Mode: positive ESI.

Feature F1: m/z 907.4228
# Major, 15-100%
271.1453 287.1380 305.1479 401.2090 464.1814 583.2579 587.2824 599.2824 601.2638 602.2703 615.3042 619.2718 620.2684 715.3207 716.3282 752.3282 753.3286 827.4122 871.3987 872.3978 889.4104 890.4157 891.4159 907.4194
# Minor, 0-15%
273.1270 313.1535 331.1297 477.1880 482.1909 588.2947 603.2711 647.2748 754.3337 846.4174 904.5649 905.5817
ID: Neutral losses: H2O to 889.4104, 2 H2O to 871.3987. Eluted at 9.8 min.

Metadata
Listed for the study as a whole: Homo sapiens, Rattus norvegicus
Instrument: maXis
Preparation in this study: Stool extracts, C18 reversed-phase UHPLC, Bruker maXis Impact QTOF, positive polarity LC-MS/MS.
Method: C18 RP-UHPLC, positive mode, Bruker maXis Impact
Material: stool
Project: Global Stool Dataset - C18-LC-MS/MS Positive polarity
